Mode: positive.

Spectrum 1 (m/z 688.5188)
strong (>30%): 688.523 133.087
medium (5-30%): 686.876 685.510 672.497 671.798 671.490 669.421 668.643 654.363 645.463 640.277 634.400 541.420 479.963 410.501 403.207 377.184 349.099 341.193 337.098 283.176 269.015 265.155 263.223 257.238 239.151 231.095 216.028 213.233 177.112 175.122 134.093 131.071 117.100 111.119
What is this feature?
Ion formula probably C34H74NO12+. This scan alone may not settle the call. RT = 395 s

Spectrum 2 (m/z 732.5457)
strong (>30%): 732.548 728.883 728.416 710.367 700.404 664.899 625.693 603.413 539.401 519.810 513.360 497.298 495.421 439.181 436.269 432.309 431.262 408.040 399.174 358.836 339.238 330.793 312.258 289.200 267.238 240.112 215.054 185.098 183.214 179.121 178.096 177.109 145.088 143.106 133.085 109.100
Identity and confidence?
Ion formula probably C36H78NO13+. This scan alone may not settle the call. RT = 395 s

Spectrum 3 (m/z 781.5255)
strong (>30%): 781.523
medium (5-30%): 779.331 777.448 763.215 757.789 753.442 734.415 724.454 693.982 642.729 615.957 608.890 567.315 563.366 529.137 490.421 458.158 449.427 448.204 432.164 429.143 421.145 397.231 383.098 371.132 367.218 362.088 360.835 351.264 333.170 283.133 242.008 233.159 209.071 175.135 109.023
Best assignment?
Ion formula probably C38H78NaO14+. Another ion of the same compound would help confirm this. RT = 395 s

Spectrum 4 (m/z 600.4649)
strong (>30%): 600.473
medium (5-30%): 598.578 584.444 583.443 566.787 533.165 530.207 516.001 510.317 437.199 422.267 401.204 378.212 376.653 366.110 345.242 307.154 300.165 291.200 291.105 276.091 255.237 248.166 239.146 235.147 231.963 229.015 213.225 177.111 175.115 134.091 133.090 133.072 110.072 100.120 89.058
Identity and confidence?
The ion is C30H66NO10+. This scan alone may not settle the call. RT = 398 s

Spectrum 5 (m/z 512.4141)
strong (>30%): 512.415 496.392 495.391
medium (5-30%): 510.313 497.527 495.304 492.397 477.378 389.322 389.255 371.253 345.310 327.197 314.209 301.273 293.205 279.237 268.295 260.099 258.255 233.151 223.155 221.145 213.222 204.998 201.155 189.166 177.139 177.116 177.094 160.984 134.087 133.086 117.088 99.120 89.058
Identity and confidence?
Ion formula probably C26H58NO8+. (p = 0.65). RT = 398 s.
Assigned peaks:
89.058 C4H9O2+
133.086 C6H13O3+
189.166 C14H21+
213.222 C14H29O+
223.155 C10H23O5+
477.378 C26H53O7+ (H2O + NH3 lost)
495.391 C26H55O8+ (NH3 lost)
512.415 C26H58NO8+ precursor

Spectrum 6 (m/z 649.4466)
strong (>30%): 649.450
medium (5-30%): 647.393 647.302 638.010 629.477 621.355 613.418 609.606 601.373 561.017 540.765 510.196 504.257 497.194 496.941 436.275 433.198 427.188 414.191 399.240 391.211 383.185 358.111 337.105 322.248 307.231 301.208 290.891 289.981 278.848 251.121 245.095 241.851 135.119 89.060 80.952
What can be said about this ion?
Ion formula probably C32H66NaO11+. Another ion of the same compound would help confirm this. Much of the strong signal is not assigned to this ion. RT = 398 s

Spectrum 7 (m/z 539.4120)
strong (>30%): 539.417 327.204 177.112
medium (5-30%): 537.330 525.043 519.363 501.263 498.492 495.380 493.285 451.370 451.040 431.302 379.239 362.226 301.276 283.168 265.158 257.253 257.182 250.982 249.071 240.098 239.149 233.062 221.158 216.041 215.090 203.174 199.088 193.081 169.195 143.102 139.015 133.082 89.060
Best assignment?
Ion formula probably C28H59O9+. RT = 398 s

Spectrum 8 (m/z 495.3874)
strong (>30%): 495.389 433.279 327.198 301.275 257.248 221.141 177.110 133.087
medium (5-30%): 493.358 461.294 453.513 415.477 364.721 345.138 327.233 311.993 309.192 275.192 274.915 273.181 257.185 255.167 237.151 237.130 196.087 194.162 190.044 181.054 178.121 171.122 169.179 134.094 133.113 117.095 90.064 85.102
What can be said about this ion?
Ion formula probably C26H55O8+. Much of the strong signal is not assigned to this ion. RT = 398 s

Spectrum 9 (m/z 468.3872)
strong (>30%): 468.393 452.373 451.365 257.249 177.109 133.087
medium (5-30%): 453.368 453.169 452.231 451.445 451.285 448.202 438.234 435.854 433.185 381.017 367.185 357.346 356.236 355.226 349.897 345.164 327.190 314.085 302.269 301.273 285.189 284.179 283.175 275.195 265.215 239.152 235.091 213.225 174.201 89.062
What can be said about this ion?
Ion formula probably C24H54NO7+. RT = 399 s

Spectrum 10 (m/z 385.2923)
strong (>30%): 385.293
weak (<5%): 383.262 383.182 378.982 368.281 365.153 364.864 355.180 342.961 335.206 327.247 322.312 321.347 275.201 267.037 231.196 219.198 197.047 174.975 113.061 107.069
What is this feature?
The ion is C20H42NaO5+. Another ion of the same compound would help confirm this. RT = 400 s

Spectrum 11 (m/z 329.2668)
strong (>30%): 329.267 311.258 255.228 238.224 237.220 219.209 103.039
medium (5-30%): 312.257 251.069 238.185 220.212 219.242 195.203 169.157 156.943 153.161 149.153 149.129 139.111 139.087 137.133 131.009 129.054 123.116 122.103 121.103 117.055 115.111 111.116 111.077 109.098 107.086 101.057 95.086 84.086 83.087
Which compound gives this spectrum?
Likely the lipid MG 16:1 (C19H36O4, [M+H]+). RT = 401 s

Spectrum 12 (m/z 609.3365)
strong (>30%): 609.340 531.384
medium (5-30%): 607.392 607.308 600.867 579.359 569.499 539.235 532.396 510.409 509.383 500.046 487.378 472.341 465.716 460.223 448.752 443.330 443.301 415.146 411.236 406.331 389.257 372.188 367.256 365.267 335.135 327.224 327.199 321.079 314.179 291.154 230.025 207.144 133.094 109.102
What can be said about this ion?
By mass alone: 109.102 C8H13+. RT = 403 s

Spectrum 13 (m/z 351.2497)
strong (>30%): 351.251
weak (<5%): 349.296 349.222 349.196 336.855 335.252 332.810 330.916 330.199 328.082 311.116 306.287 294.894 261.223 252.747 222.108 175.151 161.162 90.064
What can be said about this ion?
Ion formula probably C19H36NaO4+. Another ion of the same compound would help confirm this. RT = 404 s

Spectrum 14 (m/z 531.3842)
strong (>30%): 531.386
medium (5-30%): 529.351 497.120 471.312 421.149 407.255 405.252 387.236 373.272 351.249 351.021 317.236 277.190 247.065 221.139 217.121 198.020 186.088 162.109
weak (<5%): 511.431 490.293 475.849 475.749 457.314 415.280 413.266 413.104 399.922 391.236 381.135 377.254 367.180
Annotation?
Ion formula probably C27H56NaO8+. Another ion of the same compound would help confirm this. RT = 405 s

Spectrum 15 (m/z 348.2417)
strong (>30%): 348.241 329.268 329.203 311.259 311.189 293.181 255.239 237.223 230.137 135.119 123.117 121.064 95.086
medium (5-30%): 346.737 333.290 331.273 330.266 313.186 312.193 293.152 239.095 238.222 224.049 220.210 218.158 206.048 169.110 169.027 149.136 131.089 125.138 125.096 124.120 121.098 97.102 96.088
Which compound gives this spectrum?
By mass alone: 135.119 C10H15+, 97.102 C7H13+. RT = 406 s

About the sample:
Organism: Homo sapiens
Instrument: maXis
Run details: material: skin swab, upper back; clinical group: healthy; method: reverse phase C18, positive ESI, Maxis Impact II; time: Week 7
Data set: Lululemon clothes study
